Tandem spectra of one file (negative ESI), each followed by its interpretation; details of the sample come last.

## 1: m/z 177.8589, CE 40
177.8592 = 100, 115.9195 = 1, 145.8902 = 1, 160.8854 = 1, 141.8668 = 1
Reads as inorganic or metal-containing ion. Confidence 0.65. Elutes at 32 s.

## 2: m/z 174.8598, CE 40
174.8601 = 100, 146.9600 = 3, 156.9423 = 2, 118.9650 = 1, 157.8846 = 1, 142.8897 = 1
Reads as inorganic or metal-containing ion. Confidence 0.80. Elutes at 32 s.

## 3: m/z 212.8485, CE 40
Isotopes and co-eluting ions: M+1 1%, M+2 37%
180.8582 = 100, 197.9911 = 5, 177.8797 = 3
Reads as inorganic or metal-containing ion. Confidence 0.80. Elutes at 32 s.

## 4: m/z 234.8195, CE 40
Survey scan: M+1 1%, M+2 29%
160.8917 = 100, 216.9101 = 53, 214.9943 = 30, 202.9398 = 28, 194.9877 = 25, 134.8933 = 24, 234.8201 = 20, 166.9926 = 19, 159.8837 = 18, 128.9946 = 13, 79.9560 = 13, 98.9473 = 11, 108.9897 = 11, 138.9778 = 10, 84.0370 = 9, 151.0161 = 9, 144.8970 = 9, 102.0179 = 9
Reads as inorganic or metal-containing ion. Confidence 0.80. Elutes at 32 s.

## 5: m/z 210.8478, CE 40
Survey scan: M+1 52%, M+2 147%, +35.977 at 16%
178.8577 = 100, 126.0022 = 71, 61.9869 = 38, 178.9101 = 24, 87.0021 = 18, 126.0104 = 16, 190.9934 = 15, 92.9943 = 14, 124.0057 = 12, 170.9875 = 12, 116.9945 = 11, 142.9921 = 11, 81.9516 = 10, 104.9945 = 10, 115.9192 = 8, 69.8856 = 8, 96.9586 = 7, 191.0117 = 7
Reads as inorganic or metal-containing ion. A better scan would help confirm this. Confidence 0.78. Elutes at 32 s.

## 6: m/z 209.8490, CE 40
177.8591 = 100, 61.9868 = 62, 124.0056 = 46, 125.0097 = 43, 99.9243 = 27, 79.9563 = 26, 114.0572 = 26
Reads as inorganic or metal-containing ion. A better scan would help confirm this. Confidence 0.78. Elutes at 32 s.

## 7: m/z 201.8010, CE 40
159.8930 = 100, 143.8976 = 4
Reads as inorganic or metal-containing ion. Confidence 0.80. Elutes at 33 s.

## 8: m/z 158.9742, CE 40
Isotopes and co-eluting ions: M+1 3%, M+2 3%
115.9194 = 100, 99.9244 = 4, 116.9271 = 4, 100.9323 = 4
Reads as inorganic or metal-containing ion. Confidence 0.80. Elutes at 33 s.

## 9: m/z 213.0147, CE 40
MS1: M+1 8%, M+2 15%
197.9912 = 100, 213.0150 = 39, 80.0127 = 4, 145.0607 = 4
Ion formula probably C7H5N2O6-. Confidence 0.67. Elutes at 34 s.

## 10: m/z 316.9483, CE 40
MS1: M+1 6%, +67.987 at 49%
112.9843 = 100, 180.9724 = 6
Reads as inorganic or metal-containing ion. Confidence 0.80. Elutes at 34 s.

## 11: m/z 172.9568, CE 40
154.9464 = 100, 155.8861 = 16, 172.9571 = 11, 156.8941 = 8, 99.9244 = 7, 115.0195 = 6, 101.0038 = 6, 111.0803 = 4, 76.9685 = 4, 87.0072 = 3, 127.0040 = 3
Reads as inorganic or metal-containing ion. Confidence 0.80. Elutes at 34 s.

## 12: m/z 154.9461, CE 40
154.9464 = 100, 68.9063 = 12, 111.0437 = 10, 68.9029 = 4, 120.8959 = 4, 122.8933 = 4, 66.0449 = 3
Reads as inorganic or metal-containing ion. Confidence 0.65. Elutes at 35 s.

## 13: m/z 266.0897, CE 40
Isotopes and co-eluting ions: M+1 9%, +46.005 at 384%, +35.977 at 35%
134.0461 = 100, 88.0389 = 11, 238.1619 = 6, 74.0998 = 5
Ion C10H12N5O4-, likely [M-H]- of C10H13N5O4; structure open. Confidence 0.83. Elutes at 35 s.
Peak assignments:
- 134.0461 = C4H8NO4-
Structure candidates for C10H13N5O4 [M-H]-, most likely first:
- Adenosine, Nc1ncnc2c1ncn2C1OC(CO)C(O)C1O, p=32%
- 2-(hydroxymethyl)-5-(2-imino-1H-purin-9-yl)oxolane-3,4-diol, N=c1nc2c(c[nH]1)ncn2C1OC(CO)C(O)C1O, p=8%
- Nc1nncc2c1ncn2C1OC(CO)C(O)C1O, p=5%
- none of these, p=55%

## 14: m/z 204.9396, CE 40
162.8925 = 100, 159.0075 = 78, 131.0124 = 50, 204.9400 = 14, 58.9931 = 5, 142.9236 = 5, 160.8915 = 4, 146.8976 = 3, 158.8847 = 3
Reads as inorganic or metal-containing ion. A better scan would help confirm this. Confidence 0.78. The spectrum may be mixed. Elutes at 35 s.

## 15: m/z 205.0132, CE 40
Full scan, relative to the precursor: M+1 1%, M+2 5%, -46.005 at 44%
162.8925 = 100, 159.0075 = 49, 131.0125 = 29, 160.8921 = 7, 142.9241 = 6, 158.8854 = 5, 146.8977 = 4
Precursor loses CH2O2 to 159.0075, C2H2O3 to 131.0125. Elutes at 36 s.

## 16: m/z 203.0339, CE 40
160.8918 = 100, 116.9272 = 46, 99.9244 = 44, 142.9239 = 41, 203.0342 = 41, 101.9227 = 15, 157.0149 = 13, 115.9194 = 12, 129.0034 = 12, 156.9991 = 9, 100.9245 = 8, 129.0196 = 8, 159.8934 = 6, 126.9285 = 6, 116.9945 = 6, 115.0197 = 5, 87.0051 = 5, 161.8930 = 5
Reads as inorganic or metal-containing ion. Confidence 0.80. The spectrum may be mixed. Elutes at 36 s.

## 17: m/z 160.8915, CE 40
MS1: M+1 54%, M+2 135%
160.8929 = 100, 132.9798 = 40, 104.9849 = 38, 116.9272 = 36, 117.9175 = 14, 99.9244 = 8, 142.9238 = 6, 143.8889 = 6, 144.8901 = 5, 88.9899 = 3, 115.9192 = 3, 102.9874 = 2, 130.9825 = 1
Reads as inorganic or metal-containing ion. Confidence 0.80. Elutes at 36 s.

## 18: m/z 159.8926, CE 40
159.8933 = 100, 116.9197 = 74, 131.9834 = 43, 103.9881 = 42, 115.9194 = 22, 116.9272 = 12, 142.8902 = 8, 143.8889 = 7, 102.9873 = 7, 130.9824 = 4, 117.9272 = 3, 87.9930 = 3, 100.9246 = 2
Reads as inorganic or metal-containing ion. Confidence 0.80. Elutes at 36 s.

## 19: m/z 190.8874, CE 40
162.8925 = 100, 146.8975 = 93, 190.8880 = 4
Reads as inorganic or metal-containing ion. Confidence 0.80. Elutes at 36 s.

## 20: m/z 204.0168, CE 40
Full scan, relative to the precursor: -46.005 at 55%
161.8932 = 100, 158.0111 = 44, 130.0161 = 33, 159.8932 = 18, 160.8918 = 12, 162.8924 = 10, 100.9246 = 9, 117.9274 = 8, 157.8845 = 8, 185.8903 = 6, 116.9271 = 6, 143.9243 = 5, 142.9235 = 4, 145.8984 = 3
Reads as inorganic or metal-containing ion. Confidence 0.80. Elutes at 36 s.

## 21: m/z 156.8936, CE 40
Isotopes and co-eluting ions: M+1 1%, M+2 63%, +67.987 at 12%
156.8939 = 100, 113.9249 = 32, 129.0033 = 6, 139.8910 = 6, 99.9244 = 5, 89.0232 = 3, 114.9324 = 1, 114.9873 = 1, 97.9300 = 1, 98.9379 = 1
Reads as inorganic or metal-containing ion. Confidence 0.80. Elutes at 37 s.

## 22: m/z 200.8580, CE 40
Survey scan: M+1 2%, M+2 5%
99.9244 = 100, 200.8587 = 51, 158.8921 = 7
Reads as inorganic or metal-containing ion. Confidence 0.80. Elutes at 37 s.

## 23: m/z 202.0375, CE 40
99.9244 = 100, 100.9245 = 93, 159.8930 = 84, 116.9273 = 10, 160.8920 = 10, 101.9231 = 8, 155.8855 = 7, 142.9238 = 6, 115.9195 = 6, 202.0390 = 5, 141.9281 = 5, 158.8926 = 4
Reads as inorganic or metal-containing ion. Confidence 0.80. Elutes at 37 s.

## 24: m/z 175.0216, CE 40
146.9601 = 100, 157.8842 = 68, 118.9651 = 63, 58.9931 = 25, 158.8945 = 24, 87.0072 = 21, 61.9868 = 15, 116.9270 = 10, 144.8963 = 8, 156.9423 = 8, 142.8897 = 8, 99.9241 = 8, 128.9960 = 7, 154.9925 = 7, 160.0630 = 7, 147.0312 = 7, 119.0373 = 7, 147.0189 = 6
Reads as inorganic or metal-containing ion. Confidence 0.80. The spectrum may be mixed. Elutes at 37 s.

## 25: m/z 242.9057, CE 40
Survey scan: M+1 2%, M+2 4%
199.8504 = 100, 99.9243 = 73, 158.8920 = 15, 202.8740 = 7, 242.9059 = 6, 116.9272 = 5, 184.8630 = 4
Reads as inorganic or metal-containing ion. Confidence 0.80. Elutes at 38 s.

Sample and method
Species: Mus musculus
Mass spectrometer: Thermo Q Exactive Plus Orbitrap
Study design: Cardiac lipidome changes were profiled in mice after transverse aortic constriction (TAC) or sham surgery at 3 days, 2 weeks and 8 weeks. Hepatocyte-specific and cardiomyocyte-specific Fgf21 knockout mice at 8 weeks post-TAC were compared with floxed controls to separate endocrine from autocrine FGF21 effects.
Preparation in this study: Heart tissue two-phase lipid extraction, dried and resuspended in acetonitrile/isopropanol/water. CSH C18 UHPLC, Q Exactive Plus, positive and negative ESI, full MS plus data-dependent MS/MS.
This injection: treatment: sham surgery (control); time: 8 weeks post-surgery; material: heart; method: negative ion mode, reversed phase C18; genotype: Fgf21 floxed control (wild type)
Project: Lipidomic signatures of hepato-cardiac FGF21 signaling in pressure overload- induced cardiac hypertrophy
